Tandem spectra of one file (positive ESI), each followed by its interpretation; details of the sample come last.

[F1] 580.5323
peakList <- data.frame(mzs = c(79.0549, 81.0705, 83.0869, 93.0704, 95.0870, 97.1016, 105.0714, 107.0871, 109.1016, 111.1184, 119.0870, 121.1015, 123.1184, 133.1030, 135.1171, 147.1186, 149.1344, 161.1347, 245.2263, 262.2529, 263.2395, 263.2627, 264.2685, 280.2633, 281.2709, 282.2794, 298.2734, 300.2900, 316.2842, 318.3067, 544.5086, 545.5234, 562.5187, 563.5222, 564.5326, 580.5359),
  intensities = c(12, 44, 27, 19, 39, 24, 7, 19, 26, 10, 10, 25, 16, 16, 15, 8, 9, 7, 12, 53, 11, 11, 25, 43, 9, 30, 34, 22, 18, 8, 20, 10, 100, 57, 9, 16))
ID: Likely formula C36H69NO4 ([M+H]+, ion C36H70NO4+). Retention time: 6.9 min.
Assigned peaks: m/z 79.0549 C6H7+; m/z 81.0705 C6H9+; m/z 93.0704 C7H9+; m/z 97.1016 C7H13+; m/z 109.1016 C8H13+; m/z 121.1015 C9H13+; m/z 135.1171 C10H15+; m/z 245.2263 C18H29+; m/z 262.2529 C18H32N+; m/z 264.2685 C18H34N+; m/z 280.2633 C18H34NO+; m/z 282.2794 C18H36NO+; m/z 298.2734 C18H36NO2+; m/z 300.2900 C18H38NO2+; m/z 316.2842 C18H38NO3+; m/z 544.5086 C36H66NO2+ loss of 2 H2O; m/z 562.5187 C36H68NO3+ loss of H2O; m/z 580.5359 C36H70NO4+ precursor

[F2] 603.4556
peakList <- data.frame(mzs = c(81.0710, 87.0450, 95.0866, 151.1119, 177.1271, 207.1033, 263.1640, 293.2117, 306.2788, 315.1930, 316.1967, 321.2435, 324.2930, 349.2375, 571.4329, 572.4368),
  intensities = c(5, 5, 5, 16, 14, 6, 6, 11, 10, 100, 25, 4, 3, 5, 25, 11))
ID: Mass differences fit CH4O to 571.4329. By mass alone: 95.0866 C7H11+. Formula: undetermined. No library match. Retention time: 6.9 min.

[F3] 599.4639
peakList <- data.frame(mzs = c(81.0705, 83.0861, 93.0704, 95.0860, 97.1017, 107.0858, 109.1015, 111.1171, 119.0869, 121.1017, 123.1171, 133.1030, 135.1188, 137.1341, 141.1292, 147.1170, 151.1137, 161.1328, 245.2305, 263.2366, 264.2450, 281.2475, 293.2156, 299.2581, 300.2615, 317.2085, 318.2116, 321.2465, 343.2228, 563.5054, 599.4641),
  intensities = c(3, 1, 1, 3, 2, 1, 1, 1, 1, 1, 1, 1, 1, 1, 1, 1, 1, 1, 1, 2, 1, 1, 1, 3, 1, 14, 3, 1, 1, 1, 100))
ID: Ion formula probably C36H64NaO5+. A better scan would help confirm this. Retention time: 7.0 min.
Assigned peaks: m/z 81.0705 C6H9+; m/z 83.0861 C6H11+; m/z 93.0704 C7H9+; m/z 95.0860 C7H11+; m/z 97.1017 C7H13+; m/z 107.0858 C8H11+; m/z 109.1015 C8H13+; m/z 111.1171 C8H15+; m/z 121.1017 C9H13+; m/z 123.1171 C9H15+; m/z 147.1170 C11H15+; m/z 161.1328 C12H17+; m/z 263.2366 C18H31O+; m/z 281.2475 C18H33O2+; m/z 299.2581 C18H35O3+; m/z 317.2085 C18H30NaO3+; m/z 599.4641 C36H64NaO5+ precursor

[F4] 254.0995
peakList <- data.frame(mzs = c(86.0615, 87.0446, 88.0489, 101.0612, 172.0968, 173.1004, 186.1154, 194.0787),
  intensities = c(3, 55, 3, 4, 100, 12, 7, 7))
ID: [M+Na]+ of C10H17NO5; best candidate, uncertain: 2-[acetyl(2-acetyloxyethyl)amino]ethyl acetate, CC(=O)OCCN(CCOC(C)=O)C(C)=O. Likely class: Carboxylic acids and derivatives. Retention time: 7.1 min.
Assigned peaks: m/z 87.0446 C4H7O2+; m/z 172.0968 C8H14NO3+ loss of C2H3NaO2; m/z 194.0787 C8H13NNaO3+ loss of C2H4O2
Chance of each structure for C10H17NO5 [M+Na]+: 2-[acetyl(2-acetyloxyethyl)amino]ethyl acetate, CC(=O)OCCN(CCOC(C)=O)C(C)=O, p=0.65; none of these, p=0.35

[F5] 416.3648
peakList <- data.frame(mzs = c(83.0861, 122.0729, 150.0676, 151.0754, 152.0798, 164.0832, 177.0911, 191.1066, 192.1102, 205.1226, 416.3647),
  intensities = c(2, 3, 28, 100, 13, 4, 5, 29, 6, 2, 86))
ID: Candidate ion formulas, none certain: C24H51NO2P+ 0.13. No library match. Retention time: 7.0 min.

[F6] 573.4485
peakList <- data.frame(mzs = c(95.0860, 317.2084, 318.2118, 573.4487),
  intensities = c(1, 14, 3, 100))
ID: Likely formula C34H62O5 ([M+Na]+, ion C34H62NaO5+). Retention time: 6.9 min.
Assigned peaks: m/z 317.2084 C18H30NaO3+; m/z 573.4487 C34H62NaO5+ precursor
Chance of each structure for C34H62O5 [M+Na]+: CCCCCCCCCCCCCCCC(=O)OC1C=CC(=O)OC(CCCCC)CCCCCC(O)CC1 (in silico), p=0.05; CCCCCCCCCCCCCCCC(=O)OC1C=CC(=O)OC(C)CCCCCCCCCCCC1O (in silico), p=0.04; CCCCCC=CC1OC1C(CCCCCCCC(=O)O)OC(=O)CCCCCCCCCCCCCCC (in silico), p=0.03; none of these, p=0.88

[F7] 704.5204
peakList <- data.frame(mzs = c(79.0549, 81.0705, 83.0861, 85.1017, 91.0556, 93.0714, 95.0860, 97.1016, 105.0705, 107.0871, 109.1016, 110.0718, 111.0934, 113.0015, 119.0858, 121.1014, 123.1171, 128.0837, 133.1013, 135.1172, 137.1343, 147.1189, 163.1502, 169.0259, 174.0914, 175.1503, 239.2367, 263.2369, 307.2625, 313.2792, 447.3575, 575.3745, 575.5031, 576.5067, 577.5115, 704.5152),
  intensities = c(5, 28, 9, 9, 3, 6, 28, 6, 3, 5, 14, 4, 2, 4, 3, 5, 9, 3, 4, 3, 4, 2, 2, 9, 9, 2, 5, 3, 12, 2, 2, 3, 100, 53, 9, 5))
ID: Likely formula C38H71O8P ([M+NH4]+, ion C38H75NO8P+). Likely class: Glycerophospholipids. Retention time: 6.9 min.
Assigned peaks: m/z 79.0549 C6H7+; m/z 81.0705 C6H9+; m/z 83.0861 C6H11+; m/z 85.1017 C6H13+; m/z 95.0860 C7H11+; m/z 97.1016 C7H13+; m/z 109.1016 C8H13+; m/z 121.1014 C9H13+; m/z 123.1171 C9H15+; m/z 169.0259 C4H10O5P+; m/z 174.0914 C11H12NO+; m/z 239.2367 C16H31O+; m/z 307.2625 C20H35O2+; m/z 575.5031 C37H67O4+
Chance of each structure for C38H71O8P [M+NH4]+: CCCCCC=CCC=CCCCCCCCC(=O)OC(COC(=O)CCCCCCCCCCCCCCC)COP(=O)(O)OC, p=0.30; CCCCCC=CCC=CCCCCCCCC(=O)OCC(COP(=O)(O)OC)OC(=O)CCCCCCCCCCCCCCC (in silico), p=0.04; none of these, p=0.66

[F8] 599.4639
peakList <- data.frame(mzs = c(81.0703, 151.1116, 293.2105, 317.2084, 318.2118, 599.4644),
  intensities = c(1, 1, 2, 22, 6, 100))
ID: Ion formula probably C36H64NaO5+. A better scan would help confirm this. Retention time: 6.9 min.
Assigned peaks: m/z 151.1116 C10H15O+; m/z 317.2084 C18H30NaO3+; m/z 599.4644 C36H64NaO5+ precursor

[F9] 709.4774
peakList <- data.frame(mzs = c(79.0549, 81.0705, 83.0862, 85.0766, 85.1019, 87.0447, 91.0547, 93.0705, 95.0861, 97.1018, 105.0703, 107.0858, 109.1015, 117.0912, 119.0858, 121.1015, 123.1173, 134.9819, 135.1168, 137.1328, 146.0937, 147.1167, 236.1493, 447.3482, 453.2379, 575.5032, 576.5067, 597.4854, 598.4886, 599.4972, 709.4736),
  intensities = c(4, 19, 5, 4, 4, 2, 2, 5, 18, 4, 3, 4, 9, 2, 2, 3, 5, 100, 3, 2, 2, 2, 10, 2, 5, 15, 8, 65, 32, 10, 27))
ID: Likely formula C38H71O8P ([M+Na]+, ion C38H71NaO8P+). Retention time: 7.1 min.
Assigned peaks: m/z 81.0705 C6H9+; m/z 83.0862 C6H11+; m/z 93.0705 C7H9+; m/z 95.0861 C7H11+; m/z 107.0858 C8H11+; m/z 109.1015 C8H13+; m/z 123.1173 C9H15+; m/z 134.9819 CH5NaO4P+; m/z 453.2379 C22H39NaO6P+; m/z 709.4736 C38H71NaO8P+ precursor
Chance of each structure for C38H71O8P [M+Na]+: CCCCCC=CCC=CCCCCCCCC(=O)OC(COC(=O)CCCCCCCCCCCCCCC)COP(=O)(O)OC, p=0.30; CCCC=CCC=CCCCCCCCC(=O)OC(COC(=O)CCCCCCCCCCCCCCCCC)COP(=O)(O)OC, p=0.07; none of these, p=0.63

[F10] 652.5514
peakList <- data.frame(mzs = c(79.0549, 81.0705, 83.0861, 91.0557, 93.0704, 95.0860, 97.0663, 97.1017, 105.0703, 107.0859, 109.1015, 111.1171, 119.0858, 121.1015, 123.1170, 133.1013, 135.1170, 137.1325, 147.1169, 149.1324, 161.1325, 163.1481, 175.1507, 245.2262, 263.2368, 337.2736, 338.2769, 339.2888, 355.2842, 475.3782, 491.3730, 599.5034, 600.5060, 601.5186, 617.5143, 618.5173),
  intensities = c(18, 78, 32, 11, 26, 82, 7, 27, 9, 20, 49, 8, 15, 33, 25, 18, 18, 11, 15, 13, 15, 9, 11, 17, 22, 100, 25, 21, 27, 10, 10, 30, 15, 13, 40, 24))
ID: Ion formula probably C39H74NO6+. Retention time: 7.0 min.
Assigned peaks: m/z 79.0549 C6H7+; m/z 81.0705 C6H9+; m/z 83.0861 C6H11+; m/z 93.0704 C7H9+; m/z 95.0860 C7H11+; m/z 97.1017 C7H13+; m/z 105.0703 C8H9+; m/z 107.0859 C8H11+; m/z 109.1015 C8H13+; m/z 111.1171 C8H15+; m/z 119.0858 C9H11+; m/z 121.1015 C9H13+; m/z 123.1170 C9H15+; m/z 133.1013 C10H13+; m/z 135.1170 C10H15+; m/z 137.1325 C10H17+; m/z 147.1169 C11H15+; m/z 149.1324 C11H17+; m/z 161.1325 C12H17+; m/z 163.1481 C12H19+; m/z 245.2262 C18H29+; m/z 263.2368 C18H31O+; m/z 337.2736 C21H37O3+; m/z 339.2888 C21H39O3+; m/z 355.2842 C21H39O4+; m/z 599.5034 C39H67O4+ loss of 2 H2O + NH3; m/z 617.5143 C39H69O5+ loss of H2O + NH3

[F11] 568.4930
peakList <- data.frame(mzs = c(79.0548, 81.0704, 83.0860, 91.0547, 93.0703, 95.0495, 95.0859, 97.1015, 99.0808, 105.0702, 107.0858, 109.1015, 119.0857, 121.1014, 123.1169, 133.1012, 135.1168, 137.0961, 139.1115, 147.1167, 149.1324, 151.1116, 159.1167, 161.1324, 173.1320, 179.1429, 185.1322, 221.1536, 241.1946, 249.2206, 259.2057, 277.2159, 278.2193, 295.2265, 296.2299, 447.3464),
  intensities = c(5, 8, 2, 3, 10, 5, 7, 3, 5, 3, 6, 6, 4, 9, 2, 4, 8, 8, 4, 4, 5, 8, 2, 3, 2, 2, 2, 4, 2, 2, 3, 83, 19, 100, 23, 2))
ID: Likely formula C34H62O5 ([M+NH4]+, ion C34H66NO5+). Retention time: 6.9 min.
Assigned peaks: m/z 79.0548 C6H7+; m/z 81.0704 C6H9+; m/z 93.0703 C7H9+; m/z 95.0495 C6H7O+; m/z 95.0859 C7H11+; m/z 99.0808 C6H11O+; m/z 107.0858 C8H11+; m/z 109.1015 C8H13+; m/z 121.1014 C9H13+; m/z 133.1012 C10H13+; m/z 135.1168 C10H15+; m/z 137.0961 C9H13O+; m/z 149.1324 C11H17+; m/z 151.1116 C10H15O+; m/z 221.1536 C14H21O2+; m/z 277.2159 C18H29O2+; m/z 295.2265 C18H31O3+

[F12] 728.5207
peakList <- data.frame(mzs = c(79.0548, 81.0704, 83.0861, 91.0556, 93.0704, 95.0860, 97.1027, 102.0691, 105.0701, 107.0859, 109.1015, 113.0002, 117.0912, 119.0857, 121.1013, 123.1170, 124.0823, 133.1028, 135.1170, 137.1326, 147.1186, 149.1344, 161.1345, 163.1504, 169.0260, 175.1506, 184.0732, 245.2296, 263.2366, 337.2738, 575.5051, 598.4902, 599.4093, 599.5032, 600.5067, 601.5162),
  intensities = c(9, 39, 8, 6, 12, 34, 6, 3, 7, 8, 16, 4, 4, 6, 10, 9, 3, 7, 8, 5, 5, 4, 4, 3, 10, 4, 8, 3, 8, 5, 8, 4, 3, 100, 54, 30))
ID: Likely CCCCCC=CCC=CCCCCCCCC(=O)OCC(COP(=O)(O)OC)OC(=O)CCCCCCCC=CCC=CCCCCC or a close isomer (C40H71O8P, [M+NH4]+). Retention time: 7.0 min.
Assigned peaks: m/z 79.0548 C6H7+; m/z 81.0704 C6H9+; m/z 83.0861 C6H11+; m/z 93.0704 C7H9+; m/z 95.0860 C7H11+; m/z 105.0701 C8H9+; m/z 107.0859 C8H11+; m/z 109.1015 C8H13+; m/z 113.0002 CH6O4P+; m/z 119.0857 C9H11+; m/z 121.1013 C9H13+; m/z 123.1170 C9H15+; m/z 135.1170 C10H15+; m/z 137.1326 C10H17+; m/z 169.0260 C4H10O5P+; m/z 184.0732 C5H15NO4P+; m/z 263.2366 C18H31O+; m/z 337.2738 C21H37O3+; m/z 575.5051 C37H67O4+; m/z 599.5032 C39H67O4+
Chance of each structure for C40H71O8P [M+NH4]+: CCCCCC=CCC=CCCCCCCCC(=O)OCC(COP(=O)(O)OC)OC(=O)CCCCCCCC=CCC=CCCCCC, p=0.71; CCC=CCC=CCC=CCCCCCCCCCC(=O)OC(COC(=O)CCCCCCCC=CCCCCCC)COP(=O)(O)OC, p=0.03; none of these, p=0.26

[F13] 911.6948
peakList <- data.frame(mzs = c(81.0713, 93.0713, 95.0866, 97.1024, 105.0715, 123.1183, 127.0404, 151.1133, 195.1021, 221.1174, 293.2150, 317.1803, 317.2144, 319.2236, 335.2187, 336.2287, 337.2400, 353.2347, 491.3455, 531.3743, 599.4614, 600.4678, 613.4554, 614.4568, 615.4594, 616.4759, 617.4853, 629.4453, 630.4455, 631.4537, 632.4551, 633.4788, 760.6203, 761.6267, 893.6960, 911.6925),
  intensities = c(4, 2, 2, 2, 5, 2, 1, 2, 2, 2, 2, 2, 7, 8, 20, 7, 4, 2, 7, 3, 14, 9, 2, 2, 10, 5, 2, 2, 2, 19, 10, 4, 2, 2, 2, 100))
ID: Formula: undetermined. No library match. Retention time: 7.0 min.

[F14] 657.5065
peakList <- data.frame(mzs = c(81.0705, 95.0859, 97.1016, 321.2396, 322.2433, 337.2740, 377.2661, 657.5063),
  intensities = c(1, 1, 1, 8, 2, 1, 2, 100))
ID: Likely formula C39H70O6 ([M+Na]+, ion C39H70NaO6+). Retention time: 7.1 min.
Assigned peaks: m/z 81.0705 C6H9+; m/z 95.0859 C7H11+; m/z 97.1016 C7H13+; m/z 321.2396 C18H34NaO3+; m/z 337.2740 C21H37O3+; m/z 377.2661 C21H38NaO4+; m/z 657.5063 C39H70NaO6+ precursor

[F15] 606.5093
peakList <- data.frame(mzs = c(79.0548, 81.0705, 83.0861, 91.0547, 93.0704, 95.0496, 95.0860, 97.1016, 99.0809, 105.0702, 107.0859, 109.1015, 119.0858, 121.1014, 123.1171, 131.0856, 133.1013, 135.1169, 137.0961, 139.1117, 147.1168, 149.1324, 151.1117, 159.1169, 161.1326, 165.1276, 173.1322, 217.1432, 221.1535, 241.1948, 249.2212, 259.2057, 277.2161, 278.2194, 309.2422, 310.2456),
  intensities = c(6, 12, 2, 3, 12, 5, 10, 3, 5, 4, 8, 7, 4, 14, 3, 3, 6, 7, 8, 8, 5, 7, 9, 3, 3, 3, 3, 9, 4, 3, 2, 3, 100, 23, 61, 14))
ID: Likely formula C37H64O5 ([M+NH4]+, ion C37H68NO5+). Retention time: 7.0 min.
Assigned peaks: m/z 79.0548 C6H7+; m/z 81.0705 C6H9+; m/z 93.0704 C7H9+; m/z 95.0496 C6H7O+; m/z 95.0860 C7H11+; m/z 99.0809 C6H11O+; m/z 107.0859 C8H11+; m/z 109.1015 C8H13+; m/z 119.0858 C9H11+; m/z 121.1014 C9H13+; m/z 133.1013 C10H13+; m/z 135.1169 C10H15+; m/z 137.0961 C9H13O+; m/z 139.1117 C9H15O+; m/z 147.1168 C11H15+; m/z 149.1324 C11H17+; m/z 151.1117 C10H15O+; m/z 217.1432 C11H21O4+; m/z 221.1535 C14H21O2+; m/z 277.2161 C18H29O2+; m/z 309.2422 C19H33O3+

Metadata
Organism or sample type: Zea mays
Acquired on: Q-Exactive
Method: Q-Exactive LC-MS/MS
Health: healthy
Title: 3D-Maize I
Repository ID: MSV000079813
